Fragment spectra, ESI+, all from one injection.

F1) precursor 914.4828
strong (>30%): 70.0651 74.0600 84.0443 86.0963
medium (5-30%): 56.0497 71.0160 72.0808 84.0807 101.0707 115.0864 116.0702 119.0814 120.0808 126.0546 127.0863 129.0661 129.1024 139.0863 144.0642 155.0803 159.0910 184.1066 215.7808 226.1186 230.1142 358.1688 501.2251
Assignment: Low-mass fragments fit 159.0910 C10H11N2+, 139.0863 C7H11N2O+, 129.1024 C6H13N2O+, 129.0661 C5H9N2O2+, 127.0863 C6H11N2O+, 126.0546 C6H8NO2+, 120.0808 C8H10N+, 119.0814 C4H11N2O2+, 116.0702 C5H10NO2+, 115.0864 C5H11N2O+, 101.0707 C4H9N2O+, 86.0963 C5H12N+, 84.0807 C5H10N+, 84.0443 C4H6NO+, 74.0600 C3H8NO+, 72.0808 C4H10N+, 70.0651 C4H8N+, 56.0497 C3H6N+. Possible markers: 120.0808 (phenylalanine immonium), 86.0963 (leucine or isoleucine immonium), 84.0443 (glutamate or glutamine fragment). No confident formula. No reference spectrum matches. tR 4.8 min.

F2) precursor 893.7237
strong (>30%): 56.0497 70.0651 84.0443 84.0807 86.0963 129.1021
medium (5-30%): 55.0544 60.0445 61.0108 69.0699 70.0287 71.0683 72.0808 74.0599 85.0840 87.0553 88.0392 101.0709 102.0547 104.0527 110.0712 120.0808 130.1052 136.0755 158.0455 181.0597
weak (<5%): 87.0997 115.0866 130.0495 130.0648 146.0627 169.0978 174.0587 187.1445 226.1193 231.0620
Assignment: Low-mass fragments fit 136.0755 C8H10NO+, 129.1021 C6H13N2O+, 120.0808 C8H10N+, 110.0712 C5H8N3+, 102.0547 C4H8NO2+, 101.0709 C4H9N2O+, 88.0392 C3H6NO2+, 87.0553 C3H7N2O+, 86.0963 C5H12N+, 84.0807 C5H10N+, 84.0443 C4H6NO+, 74.0599 C3H8NO+, 72.0808 C4H10N+, 70.0651 C4H8N+, 70.0287 C3H4NO+, 69.0699 C5H9+, 60.0445 C2H6NO+, 56.0497 C3H6N+, 55.0544 C4H7+. Possible markers: 120.0808 (phenylalanine immonium), 86.0963 (leucine or isoleucine immonium), 84.0807 (lysine or pipecolate immonium). No confident formula. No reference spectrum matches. tR 4.7 min.

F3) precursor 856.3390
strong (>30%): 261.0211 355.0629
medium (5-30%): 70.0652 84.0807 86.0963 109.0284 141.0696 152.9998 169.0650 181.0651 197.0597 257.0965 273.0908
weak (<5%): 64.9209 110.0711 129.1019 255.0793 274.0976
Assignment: Low-mass fragments fit 141.0696 C11H9+, 109.0284 C6H5O2+, 86.0963 C5H12N+, 84.0807 C5H10N+, 70.0652 C4H8N+. Possible markers: 70.0652 (proline immonium). No confident formula. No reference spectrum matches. tR 4.7 min.

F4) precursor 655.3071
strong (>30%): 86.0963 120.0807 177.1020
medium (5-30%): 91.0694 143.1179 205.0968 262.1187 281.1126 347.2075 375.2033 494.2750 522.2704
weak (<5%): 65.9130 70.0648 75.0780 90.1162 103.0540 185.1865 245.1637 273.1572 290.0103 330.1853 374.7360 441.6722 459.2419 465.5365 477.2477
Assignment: Tentatively CC(C)CC(NC(=O)CNC(=O)C(Cc1ccccc1)NC(=O)CN)C(=O)NC(Cc1ccccc1)C(=O)NC(CC(=O)O)C(=O)O or a related isomer (C32H42N6O9, [M+H]+). Likely class: Polypeptides. tR 4.8 min.
Annotated peaks: 86.0963 C5H12N+ | 120.0807 C8H10N+ | 143.1179 C7H15N2O+ | 177.1020 C10H13N2O+ | 205.0968 C11H13N2O2+ | 245.1637 C15H21N2O+ | 262.1187 C13H16N3O3+ | 281.1126 C13H17N2O5+ | 375.2033 C19H27N4O4+
Chance of each structure for C32H42N6O9 [M+H]+: CC(C)CC(NC(=O)CNC(=O)C(Cc1ccccc1)NC(=O)CN)C(=O)NC(Cc1ccccc1)C(=O)NC(CC(=O)O)C(=O)O (0.35) | CCC(C)C(NC(=O)CNC(=O)C(Cc1ccccc1)NC(=O)CN)C(=O)NC(Cc1ccccc1)C(=O)NC(CC(=O)O)C(=O)O (in silico) (0.03) | none of these (0.62)

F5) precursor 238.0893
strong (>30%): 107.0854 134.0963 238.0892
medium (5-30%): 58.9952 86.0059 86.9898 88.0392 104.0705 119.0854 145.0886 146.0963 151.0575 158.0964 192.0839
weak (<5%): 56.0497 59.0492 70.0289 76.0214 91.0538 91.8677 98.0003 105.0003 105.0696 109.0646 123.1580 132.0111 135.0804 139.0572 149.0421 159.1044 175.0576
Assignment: Tentatively 2-(3,4-dimethylphenyl)-1,3-thiazolidine-4-carboxylic acid, Cc1ccc(C2NC(C(=O)O)CS2)cc1C or a related isomer (C12H15NO2S, [M+H]+). tR 4.8 min.
Annotated peaks: 58.9952 C2H3S+ | 76.0214 C2H6NS+ | 86.0059 C3H4NS+ | 86.9898 C3H3OS+ | 88.0392 C3H6NO2+ | 104.0705 C4H10NO2+ | 105.0003 C3H5O2S+ | 107.0854 C8H11+ | 119.0854 C9H11+ | 132.0111 C4H6NO2S+ | 134.0963 C9H12N+ | 145.0886 C10H11N+• | 146.0963 C10H12N+ | 149.0421 C9H9S+ | 151.0575 C9H11S+ | 158.0964 C11H12N+ | 175.0576 C11H11S+ | 192.0839 C11H14NS+ | 238.0892 precursor
Chance of each structure for C12H15NO2S [M+H]+: 2-(3,5-dimethylphenyl)-1,3-thiazolidine-4-carboxylic acid, Cc1cc(C)cc(C2NC(C(=O)O)CS2)c1 (0.30) | 2-(3,4-dimethylphenyl)-1,3-thiazolidine-4-carboxylic acid, Cc1ccc(C2NC(C(=O)O)CS2)cc1C (0.27) | 2-(2,5-dimethylphenyl)-1,3-thiazolidine-4-carboxylic acid, Cc1ccc(C)c(C2NC(C(=O)O)CS2)c1 (0.03) | none of these (0.40)

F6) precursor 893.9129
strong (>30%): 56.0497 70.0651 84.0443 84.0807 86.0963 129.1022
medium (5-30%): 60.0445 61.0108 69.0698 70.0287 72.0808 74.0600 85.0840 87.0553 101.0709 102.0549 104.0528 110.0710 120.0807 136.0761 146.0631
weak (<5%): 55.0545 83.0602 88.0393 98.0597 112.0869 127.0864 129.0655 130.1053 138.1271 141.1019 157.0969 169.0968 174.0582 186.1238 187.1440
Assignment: Low-mass fragments fit 136.0761 C8H10NO+, 129.1022 C6H13N2O+, 120.0807 C8H10N+, 110.0710 C5H8N3+, 102.0549 C4H8NO2+, 101.0709 C4H9N2O+, 87.0553 C3H7N2O+, 86.0963 C5H12N+, 84.0807 C5H10N+, 84.0443 C4H6NO+, 74.0600 C3H8NO+, 72.0808 C4H10N+, 70.0651 C4H8N+, 70.0287 C3H4NO+, 69.0698 C5H9+, 60.0445 C2H6NO+, 56.0497 C3H6N+. Possible markers: 120.0807 (phenylalanine immonium), 110.0710 (histidine immonium), 86.0963 (leucine or isoleucine immonium). No confident formula. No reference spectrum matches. tR 4.7 min.

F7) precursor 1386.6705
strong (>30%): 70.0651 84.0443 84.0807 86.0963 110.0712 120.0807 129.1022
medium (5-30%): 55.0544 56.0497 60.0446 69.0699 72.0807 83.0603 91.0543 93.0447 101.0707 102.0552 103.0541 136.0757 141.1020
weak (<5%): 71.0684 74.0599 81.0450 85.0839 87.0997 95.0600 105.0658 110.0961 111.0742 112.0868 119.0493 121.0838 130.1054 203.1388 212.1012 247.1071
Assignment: Low-mass fragments fit 141.1020 C7H13N2O+, 136.0757 C8H10NO+, 129.1022 C6H13N2O+, 120.0807 C8H10N+, 110.0712 C5H8N3+, 103.0541 C8H7+, 102.0552 C4H8NO2+, 101.0707 C4H9N2O+, 93.0447 C5H5N2+, 91.0543 C7H7+, 86.0963 C5H12N+, 84.0807 C5H10N+, 84.0443 C4H6NO+, 83.0603 C4H7N2+, 72.0807 C4H10N+, 70.0651 C4H8N+, 69.0699 C5H9+, 60.0446 C2H6NO+, 56.0497 C3H6N+, 55.0544 C4H7+. Possible markers: 136.0757 (tyrosine immonium), 120.0807 (phenylalanine immonium), 110.0712 (histidine immonium). No confident formula. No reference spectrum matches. tR 4.8 min.

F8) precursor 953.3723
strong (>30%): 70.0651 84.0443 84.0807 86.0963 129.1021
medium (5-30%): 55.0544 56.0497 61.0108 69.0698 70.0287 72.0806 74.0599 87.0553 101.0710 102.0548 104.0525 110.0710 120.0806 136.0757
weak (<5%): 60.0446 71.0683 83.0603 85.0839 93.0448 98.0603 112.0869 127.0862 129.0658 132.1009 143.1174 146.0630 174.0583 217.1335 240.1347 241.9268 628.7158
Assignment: Low-mass fragments fit 136.0757 C8H10NO+, 129.1021 C6H13N2O+, 120.0806 C8H10N+, 110.0710 C5H8N3+, 102.0548 C4H8NO2+, 101.0710 C4H9N2O+, 87.0553 C3H7N2O+, 86.0963 C5H12N+, 84.0807 C5H10N+, 84.0443 C4H6NO+, 74.0599 C3H8NO+, 72.0806 C4H10N+, 70.0651 C4H8N+, 70.0287 C3H4NO+, 69.0698 C5H9+, 56.0497 C3H6N+, 55.0544 C4H7+. Possible markers: 120.0806 (phenylalanine immonium), 86.0963 (leucine or isoleucine immonium), 84.0807 (lysine or pipecolate immonium). No confident formula. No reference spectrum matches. tR 4.7 min.

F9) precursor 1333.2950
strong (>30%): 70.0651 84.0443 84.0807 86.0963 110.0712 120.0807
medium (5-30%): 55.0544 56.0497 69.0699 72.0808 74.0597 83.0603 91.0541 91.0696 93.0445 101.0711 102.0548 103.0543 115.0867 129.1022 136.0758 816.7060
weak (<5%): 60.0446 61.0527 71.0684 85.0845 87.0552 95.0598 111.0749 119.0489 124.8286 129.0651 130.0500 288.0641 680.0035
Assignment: Low-mass fragments fit 136.0758 C8H10NO+, 129.1022 C6H13N2O+, 120.0807 C8H10N+, 115.0867 C5H11N2O+, 110.0712 C5H8N3+, 103.0543 C8H7+, 102.0548 C4H8NO2+, 101.0711 C4H9N2O+, 93.0445 C5H5N2+, 91.0541 C7H7+, 86.0963 C5H12N+, 84.0807 C5H10N+, 84.0443 C4H6NO+, 83.0603 C4H7N2+, 74.0597 C3H8NO+, 72.0808 C4H10N+, 70.0651 C4H8N+, 69.0699 C5H9+, 56.0497 C3H6N+, 55.0544 C4H7+. Possible markers: 120.0807 (phenylalanine immonium), 110.0712 (histidine immonium), 86.0963 (leucine or isoleucine immonium). No confident formula. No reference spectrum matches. tR 4.8 min.

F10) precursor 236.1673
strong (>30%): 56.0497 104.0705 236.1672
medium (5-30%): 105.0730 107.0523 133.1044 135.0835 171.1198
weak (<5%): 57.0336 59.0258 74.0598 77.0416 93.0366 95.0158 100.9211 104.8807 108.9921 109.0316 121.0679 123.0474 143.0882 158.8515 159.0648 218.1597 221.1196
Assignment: Candidate ion formulas, none certain: C11H26NO2S+ 0.87. The first would be C11H25NO2S as [M+H]+. Assuming C11H26NO2S+: peaks explained: 171.1198 C10H19S+, 143.0882 C8H15S+, 135.0835 C6H15OS+, 133.1044 C7H17S+, 109.0316 C3H9O2S+, 107.0523 C4H11OS+, 104.0705 C4H10NO2+, 57.0336 C3H5O+, 56.0497 C3H6N+. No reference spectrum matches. tR 4.7 min.

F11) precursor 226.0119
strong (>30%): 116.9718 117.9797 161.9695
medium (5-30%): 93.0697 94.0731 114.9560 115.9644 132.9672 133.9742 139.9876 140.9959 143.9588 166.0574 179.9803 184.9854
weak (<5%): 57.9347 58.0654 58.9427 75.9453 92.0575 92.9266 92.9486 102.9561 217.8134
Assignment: Likely inorganic or metal-containing ion. tR 4.8 min.

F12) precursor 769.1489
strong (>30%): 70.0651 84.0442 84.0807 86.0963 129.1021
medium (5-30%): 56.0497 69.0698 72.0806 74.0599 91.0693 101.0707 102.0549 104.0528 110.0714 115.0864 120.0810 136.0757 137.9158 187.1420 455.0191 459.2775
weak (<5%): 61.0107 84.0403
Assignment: Low-mass fragments fit 136.0757 C8H10NO+, 129.1021 C6H13N2O+, 120.0810 C8H10N+, 115.0864 C5H11N2O+, 110.0714 C5H8N3+, 102.0549 C4H8NO2+, 101.0707 C4H9N2O+, 86.0963 C5H12N+, 84.0807 C5H10N+, 84.0442 C4H6NO+, 74.0599 C3H8NO+, 72.0806 C4H10N+, 70.0651 C4H8N+, 69.0698 C5H9+, 56.0497 C3H6N+. Possible markers: 120.0810 (phenylalanine immonium), 86.0963 (leucine or isoleucine immonium), 84.0807 (lysine or pipecolate immonium). No confident formula. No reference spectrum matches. tR 4.8 min.

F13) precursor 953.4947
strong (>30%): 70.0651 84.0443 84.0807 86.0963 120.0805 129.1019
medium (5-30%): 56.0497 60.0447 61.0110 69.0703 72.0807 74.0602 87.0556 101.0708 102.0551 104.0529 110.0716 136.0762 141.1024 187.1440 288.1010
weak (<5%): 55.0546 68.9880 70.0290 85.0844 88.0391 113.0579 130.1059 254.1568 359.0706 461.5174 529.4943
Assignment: Low-mass fragments fit 141.1024 C7H13N2O+, 136.0762 C8H10NO+, 129.1019 C6H13N2O+, 120.0805 C8H10N+, 102.0551 C4H8NO2+, 101.0708 C4H9N2O+, 87.0556 C3H7N2O+, 86.0963 C5H12N+, 84.0807 C5H10N+, 84.0443 C4H6NO+, 74.0602 C3H8NO+, 72.0807 C4H10N+, 70.0651 C4H8N+, 69.0703 C5H9+, 60.0447 C2H6NO+, 56.0497 C3H6N+. Possible markers: 120.0805 (phenylalanine immonium), 86.0963 (leucine or isoleucine immonium), 84.0807 (lysine or pipecolate immonium). No confident formula. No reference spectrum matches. tR 4.7 min.

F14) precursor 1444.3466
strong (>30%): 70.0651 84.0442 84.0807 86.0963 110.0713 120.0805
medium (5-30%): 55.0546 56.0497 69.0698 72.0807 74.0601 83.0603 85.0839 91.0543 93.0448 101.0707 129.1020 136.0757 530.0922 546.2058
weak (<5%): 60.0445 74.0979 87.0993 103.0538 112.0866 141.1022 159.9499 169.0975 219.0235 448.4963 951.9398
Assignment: Low-mass fragments fit 136.0757 C8H10NO+, 129.1020 C6H13N2O+, 120.0805 C8H10N+, 110.0713 C5H8N3+, 101.0707 C4H9N2O+, 93.0448 C5H5N2+, 91.0543 C7H7+, 86.0963 C5H12N+, 84.0807 C5H10N+, 84.0442 C4H6NO+, 83.0603 C4H7N2+, 74.0601 C3H8NO+, 72.0807 C4H10N+, 70.0651 C4H8N+, 69.0698 C5H9+, 56.0497 C3H6N+, 55.0546 C4H7+. Possible markers: 136.0757 (tyrosine immonium), 120.0805 (phenylalanine immonium), 110.0713 (histidine immonium). No confident formula. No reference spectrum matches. tR 4.8 min.

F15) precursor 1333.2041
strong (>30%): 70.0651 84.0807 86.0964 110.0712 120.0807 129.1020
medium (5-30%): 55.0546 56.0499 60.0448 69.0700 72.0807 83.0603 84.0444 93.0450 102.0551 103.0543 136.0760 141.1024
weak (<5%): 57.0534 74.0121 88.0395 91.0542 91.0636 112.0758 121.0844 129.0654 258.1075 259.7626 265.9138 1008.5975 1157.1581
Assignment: Low-mass fragments fit 141.1024 C7H13N2O+, 136.0760 C8H10NO+, 129.1020 C6H13N2O+, 120.0807 C8H10N+, 110.0712 C5H8N3+, 103.0543 C8H7+, 102.0551 C4H8NO2+, 93.0450 C5H5N2+, 86.0964 C5H12N+, 84.0807 C5H10N+, 84.0444 C4H6NO+, 83.0603 C4H7N2+, 72.0807 C4H10N+, 70.0651 C4H8N+, 69.0700 C5H9+, 60.0448 C2H6NO+, 56.0499 C3H6N+, 55.0546 C4H7+. Possible markers: 120.0807 (phenylalanine immonium), 110.0712 (histidine immonium), 86.0964 (leucine or isoleucine immonium). No confident formula. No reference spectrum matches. tR 4.8 min.

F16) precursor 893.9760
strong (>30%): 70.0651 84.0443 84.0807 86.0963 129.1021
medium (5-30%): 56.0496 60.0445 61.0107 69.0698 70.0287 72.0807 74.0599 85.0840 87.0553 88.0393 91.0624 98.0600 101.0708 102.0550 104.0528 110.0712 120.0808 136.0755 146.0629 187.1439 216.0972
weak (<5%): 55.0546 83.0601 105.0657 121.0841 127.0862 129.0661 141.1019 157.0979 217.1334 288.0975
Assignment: Low-mass fragments fit 136.0755 C8H10NO+, 129.1021 C6H13N2O+, 120.0808 C8H10N+, 110.0712 C5H8N3+, 102.0550 C4H8NO2+, 101.0708 C4H9N2O+, 98.0600 C5H8NO+, 88.0393 C3H6NO2+, 87.0553 C3H7N2O+, 86.0963 C5H12N+, 84.0807 C5H10N+, 84.0443 C4H6NO+, 74.0599 C3H8NO+, 72.0807 C4H10N+, 70.0651 C4H8N+, 70.0287 C3H4NO+, 69.0698 C5H9+, 60.0445 C2H6NO+, 56.0496 C3H6N+. Possible markers: 120.0808 (phenylalanine immonium), 86.0963 (leucine or isoleucine immonium), 84.0807 (lysine or pipecolate immonium). No confident formula. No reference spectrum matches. tR 4.7 min.

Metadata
Organism or sample type: Mus musculus
MS platform: Q Exactive
Study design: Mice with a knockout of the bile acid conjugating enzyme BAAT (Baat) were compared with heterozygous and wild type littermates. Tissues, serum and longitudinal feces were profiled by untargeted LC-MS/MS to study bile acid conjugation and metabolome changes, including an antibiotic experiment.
Genotype: Baat knockout
Material: ileum
Extract: 70% methanol
Dataset: BAAT knockout mouse metabolome
Keywords: Mouse, bile acid, BAAT
MassIVE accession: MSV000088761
